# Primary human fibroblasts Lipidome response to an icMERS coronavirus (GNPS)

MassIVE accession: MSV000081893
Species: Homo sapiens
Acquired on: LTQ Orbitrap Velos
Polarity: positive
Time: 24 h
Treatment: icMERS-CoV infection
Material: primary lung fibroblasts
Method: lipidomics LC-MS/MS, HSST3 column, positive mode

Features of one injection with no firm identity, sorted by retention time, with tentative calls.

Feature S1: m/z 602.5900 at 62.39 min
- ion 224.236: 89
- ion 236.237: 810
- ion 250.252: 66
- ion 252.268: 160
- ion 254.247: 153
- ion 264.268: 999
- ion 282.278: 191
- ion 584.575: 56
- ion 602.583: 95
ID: Ion C40H76NO2+, likely [M+H-H2O]+ of C40H77NO3; structure open. Class: Sphingolipids. Confidence 0.98.
Peak assignments: 224.236 C15H30N+ | 236.237 C16H30N+ | 250.252 C17H32N+ | 252.268 C17H34N+ | 254.247 C16H32NO+ | 264.268 C18H34N+ | 282.278 C18H36NO+ | 584.575 C40H74NO+ loss of H2O | 602.583 precursor

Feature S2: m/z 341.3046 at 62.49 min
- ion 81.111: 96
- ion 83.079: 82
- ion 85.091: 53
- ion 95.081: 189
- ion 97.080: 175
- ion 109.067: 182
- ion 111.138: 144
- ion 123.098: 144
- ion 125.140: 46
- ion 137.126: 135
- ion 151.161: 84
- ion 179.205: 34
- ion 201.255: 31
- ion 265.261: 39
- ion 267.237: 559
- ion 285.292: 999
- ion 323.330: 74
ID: Tentative composition C21H41O3+. This scan alone may not settle the call.

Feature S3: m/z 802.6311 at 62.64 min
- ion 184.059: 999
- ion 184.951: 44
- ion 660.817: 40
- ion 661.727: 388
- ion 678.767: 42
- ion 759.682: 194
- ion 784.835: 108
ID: Ion C45H89NO8P+, likely [M+H]+ of C45H88NO8P; structure open. Class: Glycerophospholipids. This scan alone may not settle the call. Confidence 0.91.
Peak assignments: 184.059 C8H10NO4+

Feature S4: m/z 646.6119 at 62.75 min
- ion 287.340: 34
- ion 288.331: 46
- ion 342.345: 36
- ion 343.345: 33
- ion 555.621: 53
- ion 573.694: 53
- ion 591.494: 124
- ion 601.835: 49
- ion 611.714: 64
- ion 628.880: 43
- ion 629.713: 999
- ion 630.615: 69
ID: Likely inorganic or metal-containing ion. Confidence 0.65.

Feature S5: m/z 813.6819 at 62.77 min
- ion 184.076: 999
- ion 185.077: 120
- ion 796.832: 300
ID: Probably SM 42:2;O2, C47H93N2O6P, as [M+H]+. Confidence 0.88.
Peak assignments: 184.076 C12H10NO+

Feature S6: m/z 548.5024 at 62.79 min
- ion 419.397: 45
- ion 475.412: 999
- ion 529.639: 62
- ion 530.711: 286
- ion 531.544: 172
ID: Tentative composition C35H66NO3+. This scan alone may not settle the call. Confidence 0.77.
Peak assignments: 475.412 C31H55O3+ loss of C4H11N

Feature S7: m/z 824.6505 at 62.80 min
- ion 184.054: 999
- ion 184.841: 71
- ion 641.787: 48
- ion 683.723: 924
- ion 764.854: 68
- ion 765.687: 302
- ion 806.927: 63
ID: Tentative composition C48H91NO7P+. This scan alone may not settle the call.

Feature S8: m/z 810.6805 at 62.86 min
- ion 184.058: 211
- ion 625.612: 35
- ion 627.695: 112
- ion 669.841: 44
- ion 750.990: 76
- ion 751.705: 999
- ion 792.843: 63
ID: Tentative composition C48H92NO8+. Some main peaks are unassigned, so the spectrum may be mixed.

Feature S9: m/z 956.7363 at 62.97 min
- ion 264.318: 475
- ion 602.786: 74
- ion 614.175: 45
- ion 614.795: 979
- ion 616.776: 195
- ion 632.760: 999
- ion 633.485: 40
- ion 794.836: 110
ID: Ion formula C54H102NO12+; adduct and structure open. This scan alone may not settle the call. Some main peaks are unassigned, so the spectrum may be mixed.

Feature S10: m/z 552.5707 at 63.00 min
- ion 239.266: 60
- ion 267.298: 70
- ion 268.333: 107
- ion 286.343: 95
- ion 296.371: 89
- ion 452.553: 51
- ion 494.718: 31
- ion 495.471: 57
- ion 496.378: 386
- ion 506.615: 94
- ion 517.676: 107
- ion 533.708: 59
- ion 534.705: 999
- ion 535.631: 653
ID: Tentative composition C36H74NO2+. This scan alone may not settle the call.

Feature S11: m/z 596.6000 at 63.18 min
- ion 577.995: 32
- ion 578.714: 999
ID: Ion formula C38H78NO3+; adduct and structure open. This scan alone may not settle the call.

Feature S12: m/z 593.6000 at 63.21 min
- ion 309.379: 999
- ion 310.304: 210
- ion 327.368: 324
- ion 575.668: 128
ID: Ion formula C38H77N2O2+; adduct and structure open. This scan alone may not settle the call. Some main peaks are unassigned, so the spectrum may be mixed.

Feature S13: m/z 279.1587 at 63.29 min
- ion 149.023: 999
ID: Ion C16H23O4+, likely [M+H]+ of C16H22O4; structure open. Class: Benzene and substituted derivatives. This scan alone may not settle the call. Confidence 0.91.
Peak assignments: 149.023 C8H5O3+ loss of C8H18O
Possible structures for C16H22O4 [M+H]+ (probability): Dibutyl phthalate, CCCCOC(=O)c1ccccc1C(=O)OCCCC, p=0.30 | Diisobutyl phthalate, CC(C)COC(=O)c1ccccc1C(=O)OCC(C)C, p=0.06 | MEHP, CCCCC(CC)COC(=O)c1ccccc1C(=O)O, p=0.04 | something else, p=0.60

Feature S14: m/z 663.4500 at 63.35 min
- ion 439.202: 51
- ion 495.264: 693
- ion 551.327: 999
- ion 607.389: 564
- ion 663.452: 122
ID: [M+H]+ of C42H63O4P; probably Tris(2,4-di-tert-butylphenyl)phosphate, CC(C)(C)c1ccc(OP(=O)(Oc2ccc(C(C)(C)C)cc2C(C)(C)C)Oc2ccc(C(C)(C)C)cc2C(C)(C)C)c(C(C)(C)C)c1 or a near isomer. Class: Organic phosphoric acids and derivatives. Confidence 0.75.
Peak assignments: 439.202 C26H32O4P+ | 495.264 C30H40O4P+ loss of C12H24 | 551.327 C34H48O4P+ loss of C8H16 | 607.389 C38H56O4P+ loss of C4H8 | 663.452 precursor
Possible structures for C42H63O4P [M+H]+ (probability): Tris(2,4-di-tert-butylphenyl)phosphate, CC(C)(C)c1ccc(OP(=O)(Oc2ccc(C(C)(C)C)cc2C(C)(C)C)Oc2ccc(C(C)(C)C)cc2C(C)(C)C)c(C(C)(C)C)c1, p=0.40 | tris(3,5-ditert-butylphenyl) phosphate, CC(C)(C)c1cc(OP(=O)(Oc2cc(C(C)(C)C)cc(C(C)(C)C)c2)Oc2cc(C(C)(C)C)cc(C(C)(C)C)c2)cc(C(C)(C)C)c1, p=0.04 | something else, p=0.56

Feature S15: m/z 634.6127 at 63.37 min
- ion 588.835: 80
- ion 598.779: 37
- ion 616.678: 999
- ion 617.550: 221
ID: Ion formula C41H80NO3+; adduct and structure open. This scan alone may not settle the call. Some main peaks are unassigned, so the spectrum may be mixed.

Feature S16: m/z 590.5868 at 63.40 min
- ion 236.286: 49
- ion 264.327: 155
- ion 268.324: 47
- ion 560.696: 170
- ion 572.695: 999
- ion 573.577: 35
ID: Ion formula C39H76NO2+; adduct and structure open. This scan alone may not settle the call. Some main peaks are unassigned, so the spectrum may be mixed.

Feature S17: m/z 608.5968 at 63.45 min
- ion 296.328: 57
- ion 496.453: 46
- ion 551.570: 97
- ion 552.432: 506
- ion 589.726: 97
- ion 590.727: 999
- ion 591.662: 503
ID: Likely inorganic or metal-containing ion. Confidence 0.65.

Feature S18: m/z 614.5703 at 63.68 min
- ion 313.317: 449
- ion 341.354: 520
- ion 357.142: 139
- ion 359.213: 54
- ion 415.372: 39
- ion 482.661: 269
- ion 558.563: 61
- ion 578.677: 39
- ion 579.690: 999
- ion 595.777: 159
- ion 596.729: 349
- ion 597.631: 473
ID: Tentative composition C37H76NO5+. This scan alone may not settle the call. Some main peaks are unassigned, so the spectrum may be mixed.

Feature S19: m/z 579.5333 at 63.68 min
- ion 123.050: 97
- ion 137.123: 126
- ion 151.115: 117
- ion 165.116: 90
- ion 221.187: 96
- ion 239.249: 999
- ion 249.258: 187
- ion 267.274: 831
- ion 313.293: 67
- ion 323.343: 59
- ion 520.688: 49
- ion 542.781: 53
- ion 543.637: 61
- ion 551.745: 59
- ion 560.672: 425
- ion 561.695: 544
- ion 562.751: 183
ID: Ion formula C37H71O4+; adduct and structure open. This scan alone may not settle the call.

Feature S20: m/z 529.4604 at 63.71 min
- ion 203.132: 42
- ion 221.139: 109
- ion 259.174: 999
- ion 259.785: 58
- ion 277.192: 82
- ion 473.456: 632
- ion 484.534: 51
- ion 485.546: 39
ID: Ion formula C35H61O3+; adduct and structure open. This scan alone may not settle the call. Some main peaks are unassigned, so the spectrum may be mixed.

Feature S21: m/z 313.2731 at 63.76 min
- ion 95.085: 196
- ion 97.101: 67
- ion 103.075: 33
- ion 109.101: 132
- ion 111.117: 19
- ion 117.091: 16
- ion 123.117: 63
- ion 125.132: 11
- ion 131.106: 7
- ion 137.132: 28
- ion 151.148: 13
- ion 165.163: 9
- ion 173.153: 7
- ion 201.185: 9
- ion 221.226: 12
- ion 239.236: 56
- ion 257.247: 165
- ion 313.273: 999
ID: Probably MG 16:0, C19H38O4, as [M+H-H2O]+. Confidence 0.74.
Peak assignments: 95.085 C7H11+ | 97.101 C7H13+ | 103.075 C5H11O2+ | 109.101 C8H13+ | 111.117 C8H15+ | 117.091 C6H13O2+ loss of C13H24O | 123.117 C9H15+ loss of C10H22O3 | 125.132 C9H17+ loss of C10H20O3 | 137.132 C10H17+ loss of C9H20O3 | 151.148 C11H19+ loss of C8H18O3 | 165.163 C12H21+ loss of C7H16O3 | 201.185 C12H25O2+ loss of C7H12O | 221.226 C16H29+ loss of C3H8O3 | 239.236 C16H31O+ loss of C3H6O2 | 257.247 C16H33O2+ loss of C3H4O | 313.273 precursor

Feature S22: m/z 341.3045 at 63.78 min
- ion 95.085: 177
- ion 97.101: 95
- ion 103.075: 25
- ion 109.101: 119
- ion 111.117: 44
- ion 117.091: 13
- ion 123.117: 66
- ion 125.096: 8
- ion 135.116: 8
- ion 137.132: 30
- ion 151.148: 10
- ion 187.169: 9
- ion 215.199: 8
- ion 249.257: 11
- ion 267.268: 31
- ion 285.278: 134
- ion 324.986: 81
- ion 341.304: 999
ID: Probably MG 18:0, C21H42O4, as [M+H-H2O]+. Confidence 0.83.
Peak assignments: 95.085 C7H11+ | 97.101 C7H13+ | 103.075 C5H11O2+ | 109.101 C8H13+ | 111.117 C8H15+ | 117.091 C6H13O2+ | 123.117 C9H15+ | 125.096 C8H13O+ | 135.116 C10H15+ | 137.132 C10H17+ | 151.148 C11H19+ loss of C10H22O3 | 187.169 C11H23O2+ loss of C10H18O | 215.199 C13H27O2+ loss of C8H14O | 249.257 C18H33+ loss of C3H8O3 | 267.268 C18H35O+ loss of C3H6O2 | 285.278 C18H37O2+ loss of C3H4O | 341.304 precursor

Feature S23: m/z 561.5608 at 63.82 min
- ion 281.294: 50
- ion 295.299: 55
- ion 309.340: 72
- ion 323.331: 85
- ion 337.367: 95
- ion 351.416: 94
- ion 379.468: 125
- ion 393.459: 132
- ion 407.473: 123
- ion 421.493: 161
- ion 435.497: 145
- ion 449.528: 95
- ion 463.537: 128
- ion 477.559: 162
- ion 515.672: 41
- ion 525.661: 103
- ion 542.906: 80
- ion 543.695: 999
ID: Tentative composition C38H73O2+. This scan alone may not settle the call. Some main peaks are unassigned, so the spectrum may be mixed.

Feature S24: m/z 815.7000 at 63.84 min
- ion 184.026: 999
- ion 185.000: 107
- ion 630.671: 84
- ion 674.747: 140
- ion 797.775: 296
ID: Tentative composition C47H96N2O6P+.

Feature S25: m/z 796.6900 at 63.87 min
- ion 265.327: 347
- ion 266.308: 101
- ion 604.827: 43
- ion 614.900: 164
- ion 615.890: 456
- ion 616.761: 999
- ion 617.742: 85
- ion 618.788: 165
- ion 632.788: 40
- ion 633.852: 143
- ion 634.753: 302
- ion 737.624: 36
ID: Tentative composition C48H92NO7+. What was isolated is the M+2 isotope of that ion.
